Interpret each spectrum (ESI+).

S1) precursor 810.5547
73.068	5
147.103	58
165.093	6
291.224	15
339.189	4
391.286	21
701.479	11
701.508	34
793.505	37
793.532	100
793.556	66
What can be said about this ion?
Tentative composition C41H80NO14+. This scan alone may not settle the call. Estimated probability 0.71. RT = 30.0 min.
Peaks: m/z 147.103 C7H15O3+; m/z 391.286 C24H39O4+; m/z 701.479 C38H69O11+; m/z 701.508 C35H73O13+; m/z 793.532 C41H77O14+ (NH3 lost)

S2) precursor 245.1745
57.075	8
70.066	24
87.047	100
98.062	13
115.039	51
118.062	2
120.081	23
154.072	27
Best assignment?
Fragments with one fitting formula: 120.081 C8H10N+, 115.039 C5H7O3+, 70.066 C4H8N+. Commonly read as 120.081 (phenylalanine immonium), 70.066 (proline immonium), though other structures fit. RT = 30.0 min

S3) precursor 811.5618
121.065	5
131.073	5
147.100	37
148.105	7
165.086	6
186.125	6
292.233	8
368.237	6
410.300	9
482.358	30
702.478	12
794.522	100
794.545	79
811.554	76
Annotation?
Tentative composition C41H80NO14+. The selected precursor is its M+1 isotope peak. Estimated probability 0.57. RT = 30.1 min

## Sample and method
Source given for the study: vinegar
Mass spectrometer: Agilent 5977B,  TripleTOF5600
Sample: material: commercial vinegar
Study: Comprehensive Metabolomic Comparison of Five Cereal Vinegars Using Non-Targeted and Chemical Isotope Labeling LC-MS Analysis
Tags: GC-MS, LC-MS
MassIVE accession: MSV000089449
